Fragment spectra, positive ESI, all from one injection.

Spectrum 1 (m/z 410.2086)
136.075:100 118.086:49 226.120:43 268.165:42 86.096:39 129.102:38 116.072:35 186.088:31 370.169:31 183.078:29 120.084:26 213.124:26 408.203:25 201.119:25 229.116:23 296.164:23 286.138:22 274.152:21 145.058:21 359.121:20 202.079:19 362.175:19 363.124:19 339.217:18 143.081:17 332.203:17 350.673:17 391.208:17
Low-mass fragments fit 143.081 C6H11N2O2+, 129.102 C6H13N2O+, 118.086 C5H12NO2+, 86.096 C5H12N+. Possible markers: 86.096 (leucine or isoleucine immonium). RT 167 s.

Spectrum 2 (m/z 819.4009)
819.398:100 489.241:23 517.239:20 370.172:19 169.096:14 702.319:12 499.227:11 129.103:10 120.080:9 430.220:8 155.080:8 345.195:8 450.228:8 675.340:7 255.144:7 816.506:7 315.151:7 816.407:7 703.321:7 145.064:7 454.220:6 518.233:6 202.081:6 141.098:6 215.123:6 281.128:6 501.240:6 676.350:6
Low-mass fragments fit 129.103 C6H13N2O+, 120.080 C8H10N+. Possible markers: 120.080 (phenylalanine immonium). RT 168 s.

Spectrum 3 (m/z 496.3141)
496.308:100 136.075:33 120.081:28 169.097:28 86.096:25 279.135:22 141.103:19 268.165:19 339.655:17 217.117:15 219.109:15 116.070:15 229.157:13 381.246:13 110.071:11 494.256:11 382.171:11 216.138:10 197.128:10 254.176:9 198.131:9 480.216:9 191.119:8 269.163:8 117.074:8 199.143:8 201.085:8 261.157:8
Low-mass fragments fit 120.081 C8H10N+, 116.070 C5H10NO2+, 86.096 C5H12N+. Possible markers: 120.081 (phenylalanine immonium), 86.096 (leucine or isoleucine immonium). RT 169 s.

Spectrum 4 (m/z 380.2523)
187.143:100[C9H19N2O2+] 380.252:78[precursor] 215.140:47 147.113:16[C6H15N2O2+] 86.097:15[C5H12N+] 218.152:15[C12H21NNaO+] 129.102:8[C6H13N2O+] 371.249:8 310.209:8[C14H29N3NaO3+] 130.087:7 197.127:7 328.223:6[C16H30N3O4+] 216.138:6 188.147:5 84.044:5[C4H6NO+] 199.180:5[C11H23N2O+] 200.139:4[C9H18N3O2+] 101.071:4[C4H9N2O+] 227.178:4 169.134:3 136.074:2 152.818:2 329.214:2 371.745:2 378.193:2 134.089:2 198.132:2
Best ion formula, uncertain: C18H35N3NaO4+. This ion alone may not settle the call. Estimated probability 0.70. RT 172 s.

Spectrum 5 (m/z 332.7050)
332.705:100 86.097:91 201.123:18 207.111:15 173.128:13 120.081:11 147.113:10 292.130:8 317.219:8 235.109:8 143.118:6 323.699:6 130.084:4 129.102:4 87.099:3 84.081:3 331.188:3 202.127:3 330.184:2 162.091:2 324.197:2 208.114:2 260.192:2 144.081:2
Low-mass fragments fit 120.081 C8H10N+. RT 173 s.

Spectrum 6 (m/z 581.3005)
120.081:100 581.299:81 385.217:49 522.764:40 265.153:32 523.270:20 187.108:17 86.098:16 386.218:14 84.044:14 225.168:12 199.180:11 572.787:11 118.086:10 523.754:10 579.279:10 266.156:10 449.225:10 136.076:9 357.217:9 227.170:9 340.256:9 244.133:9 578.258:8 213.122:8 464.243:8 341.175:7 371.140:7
Low-mass fragments fit 120.081 C8H10N+, 118.086 C5H12NO2+, 84.044 C4H6NO+. Possible markers: 120.081 (phenylalanine immonium). RT 179 s.

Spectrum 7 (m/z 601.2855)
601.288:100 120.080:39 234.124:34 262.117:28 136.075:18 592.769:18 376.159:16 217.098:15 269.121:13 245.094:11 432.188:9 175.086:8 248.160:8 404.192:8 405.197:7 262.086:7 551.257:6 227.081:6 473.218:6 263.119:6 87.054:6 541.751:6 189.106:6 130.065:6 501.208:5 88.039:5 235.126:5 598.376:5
Low-mass fragments fit 130.065 C9H8N+, 120.080 C8H10N+, 88.039 C3H6NO2+, 87.054 C3H7N2O+. Possible markers: 120.080 (phenylalanine immonium). RT 180 s.

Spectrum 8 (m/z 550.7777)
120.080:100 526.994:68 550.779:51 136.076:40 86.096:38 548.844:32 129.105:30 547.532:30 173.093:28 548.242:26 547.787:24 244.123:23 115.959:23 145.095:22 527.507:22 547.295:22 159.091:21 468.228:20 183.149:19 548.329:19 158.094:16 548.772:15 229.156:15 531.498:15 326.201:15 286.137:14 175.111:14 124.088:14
Low-mass fragments fit 159.091 C10H11N2+, 136.076 C8H10NO+, 120.080 C8H10N+, 86.096 C5H12N+. Possible markers: 159.091 (tryptophan immonium), 136.076 (tyrosine immonium), 120.080 (phenylalanine immonium). RT 185 s.

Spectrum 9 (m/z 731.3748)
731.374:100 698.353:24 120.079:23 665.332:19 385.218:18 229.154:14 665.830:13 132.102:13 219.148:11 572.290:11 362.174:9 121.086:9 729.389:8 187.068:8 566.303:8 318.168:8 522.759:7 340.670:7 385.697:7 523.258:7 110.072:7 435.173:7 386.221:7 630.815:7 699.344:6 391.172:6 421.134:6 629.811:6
Low-mass fragments fit 132.102 C6H14NO2+, 121.086 C5H13O3+. RT 208 s.

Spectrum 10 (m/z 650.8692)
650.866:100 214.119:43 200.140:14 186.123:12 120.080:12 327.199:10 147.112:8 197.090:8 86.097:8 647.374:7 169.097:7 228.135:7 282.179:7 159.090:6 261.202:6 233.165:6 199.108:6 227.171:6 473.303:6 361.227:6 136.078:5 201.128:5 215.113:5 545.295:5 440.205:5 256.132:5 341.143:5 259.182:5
Low-mass fragments fit 147.112 C6H15N2O2+, 120.080 C8H10N+. Possible markers: 120.080 (phenylalanine immonium). RT 209 s.

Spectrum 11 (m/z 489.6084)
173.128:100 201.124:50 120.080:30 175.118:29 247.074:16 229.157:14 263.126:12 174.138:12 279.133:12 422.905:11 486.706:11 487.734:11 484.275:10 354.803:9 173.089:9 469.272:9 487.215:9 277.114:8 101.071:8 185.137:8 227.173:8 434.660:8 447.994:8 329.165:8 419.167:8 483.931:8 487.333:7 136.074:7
Low-mass fragments fit 120.080 C8H10N+, 101.071 C4H9N2O+. Possible markers: 120.080 (phenylalanine immonium). RT 211 s.

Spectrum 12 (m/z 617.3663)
431.266:100 617.362:81[precursor] 318.182:77 187.107:77[C8H15N2O3+] 177.100:43 217.132:31[C13H17N2O+] 205.098:22[C11H13N2O2+] 86.098:21 116.072:21 120.078:20 300.189:18[C9H26N5O6+] 615.248:18 477.236:18 206.097:16[C15H12N+] 199.181:11[C11H23N2O+] 110.069:11 130.086:10[C6H12NO2+] 159.092:10[C10H11N2+] 402.749:9 504.419:9 335.139:9[C20H19N2O3+] 444.261:9 503.287:9[C26H39N4O6+] 614.848:9 559.361:8[C29H47N6O5+] 188.114:8[C6H14N5O2+] 602.270:8 233.094:8
Best ion formula, uncertain: C31H49N6O7+. This scan alone may not settle the call. Estimated probability 0.56. RT 224 s.

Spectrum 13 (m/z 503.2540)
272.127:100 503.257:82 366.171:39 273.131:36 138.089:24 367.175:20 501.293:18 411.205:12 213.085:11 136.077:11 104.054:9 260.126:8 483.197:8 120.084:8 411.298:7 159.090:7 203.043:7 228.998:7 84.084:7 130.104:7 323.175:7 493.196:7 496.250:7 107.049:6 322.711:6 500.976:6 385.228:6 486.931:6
Low-mass fragments fit 107.049 C7H7O+. RT 233 s.

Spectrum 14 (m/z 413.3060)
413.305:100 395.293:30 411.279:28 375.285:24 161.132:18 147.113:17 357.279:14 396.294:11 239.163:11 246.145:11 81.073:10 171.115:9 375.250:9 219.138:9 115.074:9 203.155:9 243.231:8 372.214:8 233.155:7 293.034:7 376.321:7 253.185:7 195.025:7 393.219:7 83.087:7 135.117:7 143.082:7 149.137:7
Ion formula C27H41O3+; adduct and structure open. This scan alone may not settle the call. RT 350 s.

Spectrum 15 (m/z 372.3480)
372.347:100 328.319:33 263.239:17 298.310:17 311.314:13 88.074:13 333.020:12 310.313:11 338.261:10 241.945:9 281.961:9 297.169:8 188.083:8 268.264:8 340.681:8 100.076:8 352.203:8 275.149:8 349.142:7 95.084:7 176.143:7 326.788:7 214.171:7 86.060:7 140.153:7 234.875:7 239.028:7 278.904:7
Best ion formula, uncertain: C22H46NO3+. This scan alone may not settle the call. RT 491 s.

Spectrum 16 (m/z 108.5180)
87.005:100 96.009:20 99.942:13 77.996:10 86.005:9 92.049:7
No confident match or formula. RT 493 s.

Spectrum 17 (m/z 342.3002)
264.268:100[C18H34N+] 324.288:59[C20H38NO2+] 306.273:30 252.270:20[C17H34N+] 325.302:19 295.228:14 265.255:13 83.052:11 324.230:10 319.889:10 183.142:9 139.116:9 198.967:9 109.106:9 257.192:9 320.943:9 146.106:8 306.144:8 340.673:8 137.134:8 188.022:7 253.280:7 263.251:7 324.375:7 125.132:7[C9H17+] 282.282:7 227.235:6 326.251:6
Tentatively the lipid Cer 20:1;O2 (C20H39NO3, [M+H]+). Estimated probability 0.58. RT 499 s.

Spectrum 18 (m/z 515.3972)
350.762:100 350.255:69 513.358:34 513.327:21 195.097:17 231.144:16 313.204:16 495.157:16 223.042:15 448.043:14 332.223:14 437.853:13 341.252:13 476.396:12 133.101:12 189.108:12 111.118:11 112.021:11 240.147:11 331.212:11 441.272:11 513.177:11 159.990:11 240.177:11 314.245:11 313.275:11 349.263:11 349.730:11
Low-mass fragments fit 133.101 C10H13+. RT 579 s.

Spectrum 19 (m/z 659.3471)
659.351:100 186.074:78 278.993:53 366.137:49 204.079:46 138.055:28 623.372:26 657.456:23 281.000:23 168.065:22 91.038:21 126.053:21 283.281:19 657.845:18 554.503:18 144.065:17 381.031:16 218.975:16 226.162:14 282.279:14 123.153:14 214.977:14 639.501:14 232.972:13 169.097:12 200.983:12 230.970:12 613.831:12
Mass differences fit HCl to 623.372. Low-mass fragments fit 169.097 C8H13N2O2+, 144.065 C6H10NO3+, 138.055 C7H8NO2+. RT 637 s.

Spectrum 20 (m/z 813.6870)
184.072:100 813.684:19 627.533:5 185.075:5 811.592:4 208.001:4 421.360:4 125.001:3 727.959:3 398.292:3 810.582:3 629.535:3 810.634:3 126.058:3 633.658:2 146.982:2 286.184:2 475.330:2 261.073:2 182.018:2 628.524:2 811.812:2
Ion formula C47H94N2O6P+; adduct and structure open. RT 733 s.

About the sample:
Sample origin: Mus musculus
Mass spectrometer: maXis
Preparation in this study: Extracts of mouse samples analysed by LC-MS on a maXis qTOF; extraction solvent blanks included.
This injection: model: MUP-uPA; genotype: wild type
Project: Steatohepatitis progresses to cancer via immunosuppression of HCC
